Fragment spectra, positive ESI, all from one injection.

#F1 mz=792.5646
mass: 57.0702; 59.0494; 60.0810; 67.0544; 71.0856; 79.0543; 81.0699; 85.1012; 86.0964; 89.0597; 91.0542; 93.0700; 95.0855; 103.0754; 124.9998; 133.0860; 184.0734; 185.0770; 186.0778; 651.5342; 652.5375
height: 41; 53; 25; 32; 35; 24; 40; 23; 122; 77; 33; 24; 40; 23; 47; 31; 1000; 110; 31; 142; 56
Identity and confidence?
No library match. Formula: undetermined. By mass alone: 89.0597 C4H9O2+, 86.0964 C5H12N+, 59.0494 C3H7O+. Observed at 582 s.

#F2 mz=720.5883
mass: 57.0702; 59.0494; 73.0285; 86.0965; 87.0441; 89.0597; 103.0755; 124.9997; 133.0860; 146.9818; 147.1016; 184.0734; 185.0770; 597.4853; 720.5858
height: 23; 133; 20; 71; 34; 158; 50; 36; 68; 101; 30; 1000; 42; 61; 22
ann: -; C3H7O+; -; C5H12N+; -; -; C5H11O2+; -; -; -; -; C5H15NO4P+; -; C32H70O7P+ (loss of C8H13N); precursor
Annotation?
Likely the lipid PC O-32:0 (C40H82NO7P, [M+H]+). Observed at 586 s.

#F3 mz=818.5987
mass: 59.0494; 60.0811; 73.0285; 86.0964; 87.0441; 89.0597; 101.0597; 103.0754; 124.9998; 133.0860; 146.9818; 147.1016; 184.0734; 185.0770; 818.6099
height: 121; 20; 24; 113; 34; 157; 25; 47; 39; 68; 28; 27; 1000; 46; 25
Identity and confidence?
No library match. Formula: undetermined. By mass alone: 133.0860 C6H13O3+, 89.0597 C4H9O2+, 86.0964 C5H12N+, 59.0494 C3H7O+. Often a marker: 89.0597 (polyethylene glycol unit); isomers are possible. Observed at 607 s.

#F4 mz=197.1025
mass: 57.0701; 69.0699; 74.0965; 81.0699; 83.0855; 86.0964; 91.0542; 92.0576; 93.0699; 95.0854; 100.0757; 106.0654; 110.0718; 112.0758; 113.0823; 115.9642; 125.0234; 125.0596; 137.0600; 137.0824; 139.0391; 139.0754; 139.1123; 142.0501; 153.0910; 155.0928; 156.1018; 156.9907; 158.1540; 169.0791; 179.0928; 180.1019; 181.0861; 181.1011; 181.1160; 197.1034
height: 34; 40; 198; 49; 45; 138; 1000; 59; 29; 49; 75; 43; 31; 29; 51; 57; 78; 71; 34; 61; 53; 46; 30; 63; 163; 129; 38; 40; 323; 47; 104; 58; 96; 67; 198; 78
ann: -; -; -; C6H9+ (loss of C2H4N4O2); C6H11+ (loss of C2H2N4O2); C5H12N+ (loss of C3HN3O2); -; -; -; -; C5H10NO+ (loss of C3H3N3O); C7H8N+ (loss of CH5N3O2); -; -; C4H9N4+ (loss of C4H4O2); -; -; -; -; C6H9N4+ (loss of C2H4O2); -; -; -; -; -; C6H11N4O+ (loss of C2H2O); -; -; -; -; C8H11N4O+ (loss of H2O); -; -; -; -; precursor
Best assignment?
Tentative composition C8H13N4O2+. This ion alone may not settle the call. Observed at 615 s.

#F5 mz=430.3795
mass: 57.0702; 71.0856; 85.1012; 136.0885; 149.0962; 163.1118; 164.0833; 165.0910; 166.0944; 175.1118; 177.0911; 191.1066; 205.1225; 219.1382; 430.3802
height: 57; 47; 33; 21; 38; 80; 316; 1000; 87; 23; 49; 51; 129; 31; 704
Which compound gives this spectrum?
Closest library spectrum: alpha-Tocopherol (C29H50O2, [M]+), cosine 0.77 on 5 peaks; too weak to name it. Formula: undetermined. By mass alone: 163.1118 C11H15O+, 57.0702 C4H9+. Observed at 632 s.

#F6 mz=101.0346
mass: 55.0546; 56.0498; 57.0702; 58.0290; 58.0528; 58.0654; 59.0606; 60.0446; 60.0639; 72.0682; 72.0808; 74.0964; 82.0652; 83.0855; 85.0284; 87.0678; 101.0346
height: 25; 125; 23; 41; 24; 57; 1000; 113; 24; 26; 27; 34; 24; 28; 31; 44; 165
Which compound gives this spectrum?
C3H5N2O2+; most likely C3H4N2O2 as [M+H]+. No structure assigned. Much of the strong signal is not assigned to this ion. Observed at 636 s.

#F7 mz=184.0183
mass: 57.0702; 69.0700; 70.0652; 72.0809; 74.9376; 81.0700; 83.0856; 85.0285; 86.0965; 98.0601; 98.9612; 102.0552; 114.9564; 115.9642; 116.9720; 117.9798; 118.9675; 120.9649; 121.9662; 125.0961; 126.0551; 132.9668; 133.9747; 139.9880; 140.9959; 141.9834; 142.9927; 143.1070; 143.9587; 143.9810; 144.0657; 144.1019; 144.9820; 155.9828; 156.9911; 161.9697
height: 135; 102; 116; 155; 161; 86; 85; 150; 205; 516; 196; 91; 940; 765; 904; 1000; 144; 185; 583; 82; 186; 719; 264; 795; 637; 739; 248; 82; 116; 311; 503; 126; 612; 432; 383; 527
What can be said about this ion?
Likely inorganic or metal-containing ion. Observed at 686 s.

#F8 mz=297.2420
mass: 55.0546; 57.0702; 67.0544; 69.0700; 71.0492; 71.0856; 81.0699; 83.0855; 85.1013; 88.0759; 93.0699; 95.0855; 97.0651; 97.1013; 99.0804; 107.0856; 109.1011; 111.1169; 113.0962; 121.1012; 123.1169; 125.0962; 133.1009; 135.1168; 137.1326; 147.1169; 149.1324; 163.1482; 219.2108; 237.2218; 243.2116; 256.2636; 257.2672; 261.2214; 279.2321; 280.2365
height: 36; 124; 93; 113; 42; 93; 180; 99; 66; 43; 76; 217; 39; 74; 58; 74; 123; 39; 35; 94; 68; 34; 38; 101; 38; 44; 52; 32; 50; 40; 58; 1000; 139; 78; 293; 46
ann: -; C4H9+; C5H7+; C5H9+; C4H7O+; C5H11+; C6H9+; C6H11+; C6H13+; -; C7H9+; C7H11+; -; C7H13+; C6H11O+ (loss of C12H22O2); C8H11+ (loss of C10H22O3); C8H13+ (loss of C10H20O3); -; -; C9H13+ (loss of C9H20O3); C9H15+ (loss of C9H18O3); -; -; C10H15+ (loss of C8H18O3); -; C11H15+ (loss of C7H18O3); C11H17+ (loss of C7H16O3); -; C16H27+ (loss of C2H6O3); C16H29O+ (loss of C2H4O2); C18H27+ (loss of 3 H2O); -; -; C18H29O+ (loss of 2 H2O); C18H31O2+ (loss of H2O); -
Best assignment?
Composition C18H33O3+; not identified further. Observed at 694 s.

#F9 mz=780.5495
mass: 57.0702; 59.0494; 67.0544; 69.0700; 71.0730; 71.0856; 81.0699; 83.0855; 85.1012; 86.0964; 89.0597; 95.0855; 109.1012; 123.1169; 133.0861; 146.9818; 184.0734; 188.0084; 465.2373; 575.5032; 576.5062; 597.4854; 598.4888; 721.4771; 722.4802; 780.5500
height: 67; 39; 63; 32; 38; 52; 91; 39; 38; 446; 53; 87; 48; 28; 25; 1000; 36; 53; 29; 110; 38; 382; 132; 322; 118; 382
ann: C4H9+; -; C5H7+; -; -; C5H11+; C6H9+; -; -; C5H12N+; -; C7H11+; C8H13+; -; -; C2H5NaO4P+; -; C4H8NNaO4P+; -; -; -; -; -; C39H71NaO8P+ (loss of C3H9N); -; precursor
What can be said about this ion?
C42H80NNaO8P+; most likely C42H80NO8P as [M+Na]+. No structure assigned. Class: Glycerophospholipids. Observed at 714 s.

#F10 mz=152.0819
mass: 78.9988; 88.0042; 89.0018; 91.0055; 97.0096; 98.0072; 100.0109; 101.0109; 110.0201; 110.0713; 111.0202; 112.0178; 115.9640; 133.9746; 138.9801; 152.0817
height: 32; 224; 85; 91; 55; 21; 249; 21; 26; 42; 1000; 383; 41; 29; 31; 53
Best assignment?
Tentative composition C7H10N3O+. The call may need more than this one scan. Much of the strong signal is not assigned to this ion. Observed at 724 s.

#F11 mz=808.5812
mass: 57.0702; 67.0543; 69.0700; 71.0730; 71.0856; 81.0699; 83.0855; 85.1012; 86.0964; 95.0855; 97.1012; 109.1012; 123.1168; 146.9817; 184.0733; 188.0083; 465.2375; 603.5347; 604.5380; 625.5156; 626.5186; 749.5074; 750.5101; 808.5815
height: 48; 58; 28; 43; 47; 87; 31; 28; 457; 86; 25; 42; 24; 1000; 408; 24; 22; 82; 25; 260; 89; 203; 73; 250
ann: C4H9+; C5H7+; -; -; C5H11+; C6H9+; -; -; C5H12N+; C7H11+; -; C8H13+; -; C2H5NaO4P+; -; -; -; -; -; -; -; C41H75NaO8P+ (loss of C3H9N); -; precursor
Best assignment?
Tentative composition C44H84NNaO8P+. Class: Glycerophospholipids. Observed at 724 s.

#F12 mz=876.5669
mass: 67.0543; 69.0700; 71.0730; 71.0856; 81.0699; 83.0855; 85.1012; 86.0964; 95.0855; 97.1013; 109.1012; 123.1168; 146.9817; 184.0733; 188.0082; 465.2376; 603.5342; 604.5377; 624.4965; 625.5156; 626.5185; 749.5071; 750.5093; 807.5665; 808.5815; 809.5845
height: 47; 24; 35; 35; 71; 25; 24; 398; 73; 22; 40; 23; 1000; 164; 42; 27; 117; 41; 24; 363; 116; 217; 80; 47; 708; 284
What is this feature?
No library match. Formula: undetermined. By mass alone: 95.0855 C7H11+, 86.0964 C5H12N+, 81.0699 C6H9+. Observed at 725 s.

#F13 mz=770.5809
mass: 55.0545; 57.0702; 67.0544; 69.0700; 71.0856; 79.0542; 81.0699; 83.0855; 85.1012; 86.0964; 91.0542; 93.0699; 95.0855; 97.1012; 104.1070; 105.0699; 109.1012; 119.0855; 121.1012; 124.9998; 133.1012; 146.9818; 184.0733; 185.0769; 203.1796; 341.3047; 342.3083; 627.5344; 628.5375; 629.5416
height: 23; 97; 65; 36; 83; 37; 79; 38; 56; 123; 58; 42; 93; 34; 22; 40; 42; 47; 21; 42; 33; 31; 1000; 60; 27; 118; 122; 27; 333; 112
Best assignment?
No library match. Formula: undetermined. By mass alone: 95.0855 C7H11+, 91.0542 C7H7+, 86.0964 C5H12N+, 85.1012 C6H13+, 81.0699 C6H9+, 71.0856 C5H11+, 67.0544 C5H7+, 57.0702 C4H9+. Observed at 726 s.

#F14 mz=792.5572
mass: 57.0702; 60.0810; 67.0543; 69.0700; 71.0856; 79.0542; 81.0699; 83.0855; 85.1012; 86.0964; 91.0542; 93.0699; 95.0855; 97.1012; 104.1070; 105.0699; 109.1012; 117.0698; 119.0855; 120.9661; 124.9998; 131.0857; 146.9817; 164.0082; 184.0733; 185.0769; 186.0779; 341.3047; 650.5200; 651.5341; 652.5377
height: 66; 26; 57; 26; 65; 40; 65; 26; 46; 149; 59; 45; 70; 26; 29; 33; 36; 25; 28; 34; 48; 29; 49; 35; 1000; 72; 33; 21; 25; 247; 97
ann: C4H9+; -; C5H7+; -; C5H11+; -; C6H9+; -; C6H13+; C5H12N+; C7H7+; C7H9+; C7H11+; -; -; -; -; -; -; -; C2H6O4P+; -; -; -; C5H15NO4P+; -; -; -; -; C43H71O4+ (loss of C2H8NO4P); -
What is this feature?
Tentative composition C45H79NO8P+. Class: Glycerophospholipids. Observed at 726 s.

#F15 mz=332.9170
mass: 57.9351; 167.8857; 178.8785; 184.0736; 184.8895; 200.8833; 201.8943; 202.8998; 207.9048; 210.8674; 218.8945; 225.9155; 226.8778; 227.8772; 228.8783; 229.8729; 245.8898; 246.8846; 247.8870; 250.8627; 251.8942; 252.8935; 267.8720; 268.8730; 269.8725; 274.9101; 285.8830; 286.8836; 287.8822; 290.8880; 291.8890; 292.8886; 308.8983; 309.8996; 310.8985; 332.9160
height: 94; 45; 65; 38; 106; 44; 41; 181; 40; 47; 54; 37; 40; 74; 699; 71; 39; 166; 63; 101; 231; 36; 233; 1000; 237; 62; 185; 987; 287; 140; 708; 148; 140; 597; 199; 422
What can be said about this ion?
Likely inorganic or metal-containing ion. Observed at 729 s.

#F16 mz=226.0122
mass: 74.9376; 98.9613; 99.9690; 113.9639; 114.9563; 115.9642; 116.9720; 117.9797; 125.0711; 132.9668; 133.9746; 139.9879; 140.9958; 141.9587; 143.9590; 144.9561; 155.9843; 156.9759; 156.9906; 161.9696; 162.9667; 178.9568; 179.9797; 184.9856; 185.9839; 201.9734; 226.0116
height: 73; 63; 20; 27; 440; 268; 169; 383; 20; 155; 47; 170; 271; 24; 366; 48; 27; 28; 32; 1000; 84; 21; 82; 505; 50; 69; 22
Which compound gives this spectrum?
Likely inorganic or metal-containing ion. Observed at 730 s.

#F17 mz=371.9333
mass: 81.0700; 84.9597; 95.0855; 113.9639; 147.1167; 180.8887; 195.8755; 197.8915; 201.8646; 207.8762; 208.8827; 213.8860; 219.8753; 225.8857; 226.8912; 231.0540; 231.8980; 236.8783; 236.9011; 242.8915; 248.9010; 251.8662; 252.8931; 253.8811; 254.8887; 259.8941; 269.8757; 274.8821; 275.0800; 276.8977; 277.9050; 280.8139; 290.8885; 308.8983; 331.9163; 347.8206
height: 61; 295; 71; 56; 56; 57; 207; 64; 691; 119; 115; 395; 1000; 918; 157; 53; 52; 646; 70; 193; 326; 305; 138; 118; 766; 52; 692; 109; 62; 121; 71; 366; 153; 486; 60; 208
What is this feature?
Likely inorganic or metal-containing ion. Observed at 750 s.

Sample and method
Organism: Baboon
Mass spectrometer: Q Exactive
Study design: Untargeted LC-MS/MS profiling of baboon blood samples run in positive mode with a pooled QC.
Preparation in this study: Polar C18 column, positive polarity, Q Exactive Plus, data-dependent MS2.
Sample metadata: method: Polar C18, positive polarity, Q Exactive Plus, ddMS2; material: blood
Dataset: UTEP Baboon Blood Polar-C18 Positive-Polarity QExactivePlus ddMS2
